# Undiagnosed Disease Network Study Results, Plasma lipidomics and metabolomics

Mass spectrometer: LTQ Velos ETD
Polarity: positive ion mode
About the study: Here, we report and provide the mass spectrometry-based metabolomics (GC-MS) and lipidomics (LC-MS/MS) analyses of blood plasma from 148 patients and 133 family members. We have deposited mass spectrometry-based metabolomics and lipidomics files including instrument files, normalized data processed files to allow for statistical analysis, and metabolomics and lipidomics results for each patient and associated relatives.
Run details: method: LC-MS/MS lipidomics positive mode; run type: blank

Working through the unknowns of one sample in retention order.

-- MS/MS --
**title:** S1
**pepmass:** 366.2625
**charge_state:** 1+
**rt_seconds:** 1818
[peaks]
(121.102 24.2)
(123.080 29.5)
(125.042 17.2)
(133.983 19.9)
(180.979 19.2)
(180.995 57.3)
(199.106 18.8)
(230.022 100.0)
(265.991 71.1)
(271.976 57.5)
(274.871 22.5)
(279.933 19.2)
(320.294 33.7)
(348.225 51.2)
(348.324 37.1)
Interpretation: Ion formula probably C21H36NO4+. This scan alone may not settle the call.

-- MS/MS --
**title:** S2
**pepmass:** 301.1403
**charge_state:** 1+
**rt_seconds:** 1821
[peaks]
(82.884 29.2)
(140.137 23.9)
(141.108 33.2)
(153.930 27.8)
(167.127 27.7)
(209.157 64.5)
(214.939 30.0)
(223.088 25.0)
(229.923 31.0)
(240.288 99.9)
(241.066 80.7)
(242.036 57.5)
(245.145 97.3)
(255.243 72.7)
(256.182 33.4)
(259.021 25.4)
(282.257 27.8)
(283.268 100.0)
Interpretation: Ion formula probably C16H22NaO4+. This scan alone may not settle the call.

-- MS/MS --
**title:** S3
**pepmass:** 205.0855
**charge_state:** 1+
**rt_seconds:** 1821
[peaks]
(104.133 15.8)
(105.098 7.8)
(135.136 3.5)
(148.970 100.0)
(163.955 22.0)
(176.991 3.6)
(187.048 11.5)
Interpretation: Ion formula probably C12H13O3+. This scan alone may not settle the call. Some main peaks are unassigned, so the spectrum may be mixed.

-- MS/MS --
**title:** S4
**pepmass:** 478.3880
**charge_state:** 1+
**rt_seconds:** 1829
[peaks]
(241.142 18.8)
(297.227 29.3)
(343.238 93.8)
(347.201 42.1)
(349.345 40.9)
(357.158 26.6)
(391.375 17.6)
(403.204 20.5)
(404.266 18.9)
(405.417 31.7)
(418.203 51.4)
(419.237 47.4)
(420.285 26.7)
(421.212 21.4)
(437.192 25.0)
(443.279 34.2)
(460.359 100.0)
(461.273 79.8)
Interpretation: Ion formula probably C29H52NO4+. Some main peaks are unassigned, so the spectrum may be mixed.

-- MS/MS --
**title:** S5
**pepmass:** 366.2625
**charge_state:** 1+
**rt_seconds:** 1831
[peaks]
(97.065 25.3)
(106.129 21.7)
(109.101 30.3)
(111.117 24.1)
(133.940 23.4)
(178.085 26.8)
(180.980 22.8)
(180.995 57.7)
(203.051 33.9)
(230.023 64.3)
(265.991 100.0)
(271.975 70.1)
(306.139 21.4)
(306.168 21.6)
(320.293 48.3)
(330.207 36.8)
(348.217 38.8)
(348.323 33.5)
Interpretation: Ion formula probably C21H36NO4+. This scan alone may not settle the call.

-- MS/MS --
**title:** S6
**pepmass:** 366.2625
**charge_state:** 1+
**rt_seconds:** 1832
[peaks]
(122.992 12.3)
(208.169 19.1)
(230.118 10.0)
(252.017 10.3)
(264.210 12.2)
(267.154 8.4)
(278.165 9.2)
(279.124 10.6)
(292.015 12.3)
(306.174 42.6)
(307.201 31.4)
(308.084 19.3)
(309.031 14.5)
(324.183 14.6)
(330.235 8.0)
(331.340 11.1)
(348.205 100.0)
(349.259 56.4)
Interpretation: Ion formula probably C21H36NO4+. This scan alone may not settle the call. Some main peaks are unassigned, so the spectrum may be mixed.

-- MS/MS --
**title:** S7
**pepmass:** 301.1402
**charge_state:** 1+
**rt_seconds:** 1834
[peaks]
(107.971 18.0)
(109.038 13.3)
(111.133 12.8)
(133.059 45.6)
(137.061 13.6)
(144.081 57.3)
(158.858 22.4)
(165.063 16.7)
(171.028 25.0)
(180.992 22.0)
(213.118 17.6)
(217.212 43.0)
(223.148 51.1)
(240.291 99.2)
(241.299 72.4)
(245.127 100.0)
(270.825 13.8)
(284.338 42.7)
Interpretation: Ion formula probably C16H22NaO4+. This scan alone may not settle the call.

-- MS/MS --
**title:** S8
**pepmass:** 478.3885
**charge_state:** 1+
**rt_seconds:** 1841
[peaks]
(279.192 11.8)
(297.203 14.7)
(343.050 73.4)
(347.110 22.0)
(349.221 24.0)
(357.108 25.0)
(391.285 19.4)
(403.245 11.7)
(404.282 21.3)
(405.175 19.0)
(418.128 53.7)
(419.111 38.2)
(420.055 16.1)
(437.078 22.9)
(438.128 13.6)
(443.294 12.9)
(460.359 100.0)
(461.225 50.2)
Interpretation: Ion formula probably C29H52NO4+. Some main peaks are unassigned, so the spectrum may be mixed.

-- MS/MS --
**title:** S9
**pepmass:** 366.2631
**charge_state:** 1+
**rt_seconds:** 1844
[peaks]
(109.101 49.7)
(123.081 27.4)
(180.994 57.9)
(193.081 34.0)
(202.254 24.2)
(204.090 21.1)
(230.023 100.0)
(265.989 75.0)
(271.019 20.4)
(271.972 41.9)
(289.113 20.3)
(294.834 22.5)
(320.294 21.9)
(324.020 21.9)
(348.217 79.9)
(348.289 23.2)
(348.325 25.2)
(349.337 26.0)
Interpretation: Ion formula probably C21H36NO4+. This scan alone may not settle the call.

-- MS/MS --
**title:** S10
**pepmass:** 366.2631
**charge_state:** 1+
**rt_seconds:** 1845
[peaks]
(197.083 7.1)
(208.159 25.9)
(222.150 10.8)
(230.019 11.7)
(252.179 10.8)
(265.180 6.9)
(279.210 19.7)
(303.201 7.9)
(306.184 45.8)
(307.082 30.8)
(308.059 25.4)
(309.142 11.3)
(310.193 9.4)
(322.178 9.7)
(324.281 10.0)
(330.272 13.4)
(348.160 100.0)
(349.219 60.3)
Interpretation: Ion formula probably C21H36NO4+. This scan alone may not settle the call. Some main peaks are unassigned, so the spectrum may be mixed.

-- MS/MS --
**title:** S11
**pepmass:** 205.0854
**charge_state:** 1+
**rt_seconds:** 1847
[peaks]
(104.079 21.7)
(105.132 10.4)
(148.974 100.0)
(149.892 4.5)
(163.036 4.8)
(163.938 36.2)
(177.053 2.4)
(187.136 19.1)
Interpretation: Ion formula probably C12H13O3+. This scan alone may not settle the call. Some main peaks are unassigned, so the spectrum may be mixed.

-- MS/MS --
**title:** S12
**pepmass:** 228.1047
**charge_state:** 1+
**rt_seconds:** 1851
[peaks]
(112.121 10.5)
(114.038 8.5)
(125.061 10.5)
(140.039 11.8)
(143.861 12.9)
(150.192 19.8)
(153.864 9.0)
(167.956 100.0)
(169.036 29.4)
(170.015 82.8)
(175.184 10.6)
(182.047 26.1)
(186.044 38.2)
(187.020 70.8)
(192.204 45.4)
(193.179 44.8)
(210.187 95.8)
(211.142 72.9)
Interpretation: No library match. Formula: undetermined. Small ions: 125.061 C7H9O2+.

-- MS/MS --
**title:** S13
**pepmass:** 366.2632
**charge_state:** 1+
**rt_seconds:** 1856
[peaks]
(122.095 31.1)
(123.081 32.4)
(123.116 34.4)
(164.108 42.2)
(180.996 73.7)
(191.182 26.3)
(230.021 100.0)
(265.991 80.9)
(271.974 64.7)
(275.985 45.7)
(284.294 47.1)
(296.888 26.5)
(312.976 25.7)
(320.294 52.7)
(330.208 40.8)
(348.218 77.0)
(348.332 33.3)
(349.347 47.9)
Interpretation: Ion formula probably C21H36NO4+. This scan alone may not settle the call.

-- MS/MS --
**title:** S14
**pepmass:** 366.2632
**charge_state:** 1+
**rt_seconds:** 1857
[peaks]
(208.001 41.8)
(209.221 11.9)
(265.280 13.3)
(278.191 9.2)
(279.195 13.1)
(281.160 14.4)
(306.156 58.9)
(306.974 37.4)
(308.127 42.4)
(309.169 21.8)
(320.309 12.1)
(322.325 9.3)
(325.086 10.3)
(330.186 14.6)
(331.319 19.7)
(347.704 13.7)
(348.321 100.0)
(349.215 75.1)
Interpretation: Ion formula probably C21H36NO4+. This scan alone may not settle the call. Some main peaks are unassigned, so the spectrum may be mixed.

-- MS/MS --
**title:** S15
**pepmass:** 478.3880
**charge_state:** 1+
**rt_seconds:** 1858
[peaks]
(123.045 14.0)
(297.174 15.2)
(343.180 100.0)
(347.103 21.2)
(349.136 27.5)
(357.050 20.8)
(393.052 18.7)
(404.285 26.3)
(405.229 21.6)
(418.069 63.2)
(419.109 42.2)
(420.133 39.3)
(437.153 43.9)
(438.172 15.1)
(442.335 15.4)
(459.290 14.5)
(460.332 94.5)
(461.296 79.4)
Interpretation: Ion formula probably C29H52NO4+. This scan alone may not settle the call. Some main peaks are unassigned, so the spectrum may be mixed.

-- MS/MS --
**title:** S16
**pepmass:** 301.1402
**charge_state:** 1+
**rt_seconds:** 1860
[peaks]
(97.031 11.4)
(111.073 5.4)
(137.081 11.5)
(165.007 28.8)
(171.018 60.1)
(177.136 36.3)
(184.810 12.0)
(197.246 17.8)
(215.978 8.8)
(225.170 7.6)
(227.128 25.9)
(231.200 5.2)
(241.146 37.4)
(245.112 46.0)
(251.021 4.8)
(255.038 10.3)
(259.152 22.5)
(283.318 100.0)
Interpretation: Ion formula probably C16H22NaO4+. This scan alone may not settle the call. Some main peaks are unassigned, so the spectrum may be mixed.

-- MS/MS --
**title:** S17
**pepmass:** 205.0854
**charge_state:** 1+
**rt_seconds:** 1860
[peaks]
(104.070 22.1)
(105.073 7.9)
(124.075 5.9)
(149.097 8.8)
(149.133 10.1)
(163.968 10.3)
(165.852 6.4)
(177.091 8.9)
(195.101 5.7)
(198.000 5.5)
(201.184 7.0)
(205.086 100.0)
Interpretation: Ion formula probably C12H13O3+. This scan alone may not settle the call.

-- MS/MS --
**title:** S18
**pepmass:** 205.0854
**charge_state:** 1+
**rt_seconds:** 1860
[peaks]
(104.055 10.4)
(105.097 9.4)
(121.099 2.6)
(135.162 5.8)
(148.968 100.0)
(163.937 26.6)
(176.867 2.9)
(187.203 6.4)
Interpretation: Ion formula probably C12H13O3+. This scan alone may not settle the call. Some main peaks are unassigned, so the spectrum may be mixed.

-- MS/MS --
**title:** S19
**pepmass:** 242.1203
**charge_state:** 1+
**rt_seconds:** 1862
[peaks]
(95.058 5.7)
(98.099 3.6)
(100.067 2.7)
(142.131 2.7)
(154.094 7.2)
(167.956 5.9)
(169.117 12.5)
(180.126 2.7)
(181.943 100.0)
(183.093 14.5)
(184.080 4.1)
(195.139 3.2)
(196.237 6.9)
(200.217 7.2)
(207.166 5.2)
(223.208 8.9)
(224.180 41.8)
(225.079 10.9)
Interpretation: Ion formula probably C12H20NO2S+. This scan alone may not settle the call. Some main peaks are unassigned, so the spectrum may be mixed.

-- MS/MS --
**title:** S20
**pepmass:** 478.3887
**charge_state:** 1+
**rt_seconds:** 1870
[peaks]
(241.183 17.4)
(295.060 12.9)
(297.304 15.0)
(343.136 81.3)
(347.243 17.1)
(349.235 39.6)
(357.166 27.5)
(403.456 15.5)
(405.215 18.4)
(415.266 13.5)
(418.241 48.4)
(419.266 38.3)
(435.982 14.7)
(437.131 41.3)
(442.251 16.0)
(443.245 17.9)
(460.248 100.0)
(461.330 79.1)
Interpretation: Ion formula probably C29H52NO4+. Some main peaks are unassigned, so the spectrum may be mixed.

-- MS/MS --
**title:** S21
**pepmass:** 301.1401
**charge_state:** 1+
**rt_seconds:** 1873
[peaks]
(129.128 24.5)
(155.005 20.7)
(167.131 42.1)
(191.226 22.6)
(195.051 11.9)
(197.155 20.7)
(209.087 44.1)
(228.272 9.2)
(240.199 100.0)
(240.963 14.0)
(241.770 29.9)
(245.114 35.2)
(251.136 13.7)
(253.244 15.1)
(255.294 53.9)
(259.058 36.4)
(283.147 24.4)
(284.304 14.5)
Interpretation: Ion formula probably C16H22NaO4+. This scan alone may not settle the call.

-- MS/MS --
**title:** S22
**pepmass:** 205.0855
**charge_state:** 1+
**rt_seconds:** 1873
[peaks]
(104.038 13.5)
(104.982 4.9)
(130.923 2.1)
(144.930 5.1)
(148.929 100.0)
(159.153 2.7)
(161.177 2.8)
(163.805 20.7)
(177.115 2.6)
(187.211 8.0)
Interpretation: Ion formula probably C12H13O3+. This scan alone may not settle the call. Some main peaks are unassigned, so the spectrum may be mixed.

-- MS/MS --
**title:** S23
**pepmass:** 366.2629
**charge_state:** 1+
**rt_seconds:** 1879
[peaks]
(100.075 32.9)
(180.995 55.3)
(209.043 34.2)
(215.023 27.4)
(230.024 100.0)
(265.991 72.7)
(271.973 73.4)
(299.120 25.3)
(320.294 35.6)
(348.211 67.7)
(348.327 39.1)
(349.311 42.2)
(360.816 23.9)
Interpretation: Ion formula probably C21H36NO4+. This scan alone may not settle the call.

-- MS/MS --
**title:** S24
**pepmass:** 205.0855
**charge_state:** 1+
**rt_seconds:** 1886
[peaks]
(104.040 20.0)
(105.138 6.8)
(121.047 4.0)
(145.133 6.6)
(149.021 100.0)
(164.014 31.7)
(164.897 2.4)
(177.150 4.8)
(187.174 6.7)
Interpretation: Ion formula probably C12H13O3+. This scan alone may not settle the call. Some main peaks are unassigned, so the spectrum may be mixed.

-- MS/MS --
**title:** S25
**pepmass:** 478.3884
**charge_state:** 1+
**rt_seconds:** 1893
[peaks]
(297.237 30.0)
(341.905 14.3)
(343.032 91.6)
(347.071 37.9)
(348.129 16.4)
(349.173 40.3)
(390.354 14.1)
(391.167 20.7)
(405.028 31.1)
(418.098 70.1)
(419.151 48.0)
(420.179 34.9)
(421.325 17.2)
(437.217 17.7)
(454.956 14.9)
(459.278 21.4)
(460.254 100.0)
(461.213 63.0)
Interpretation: Ion formula probably C29H52NO4+. This scan alone may not settle the call. Some main peaks are unassigned, so the spectrum may be mixed.
